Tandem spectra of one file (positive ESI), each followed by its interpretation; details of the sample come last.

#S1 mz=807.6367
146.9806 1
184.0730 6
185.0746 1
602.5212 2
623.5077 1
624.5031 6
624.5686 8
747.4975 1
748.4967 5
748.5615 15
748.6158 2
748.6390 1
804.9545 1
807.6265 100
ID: Precursor loses C3H9N to 748.5615. Likely the lipid SM 40:2;O2 (C45H89N2O6P, [M+Na]+). Eluted at 528 s.

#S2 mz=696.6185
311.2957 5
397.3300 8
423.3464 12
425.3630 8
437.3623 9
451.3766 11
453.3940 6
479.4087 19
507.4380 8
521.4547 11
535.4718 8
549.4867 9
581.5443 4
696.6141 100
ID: Ion formula probably C42H82NO6+. Eluted at 538 s.

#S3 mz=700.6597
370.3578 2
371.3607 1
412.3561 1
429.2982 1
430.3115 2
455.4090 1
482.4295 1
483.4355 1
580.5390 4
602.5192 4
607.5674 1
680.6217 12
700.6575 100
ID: Ion formula probably C44H87NNaO3+. This ion alone may not settle the call. Eluted at 550 s.

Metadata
Sample origin: Homo sapiens
Preparation in this study: Serum lipid extraction.
Material: serum
Clinical group: benign multiple sclerosis
Method: LC-QTOF positive mode
Project: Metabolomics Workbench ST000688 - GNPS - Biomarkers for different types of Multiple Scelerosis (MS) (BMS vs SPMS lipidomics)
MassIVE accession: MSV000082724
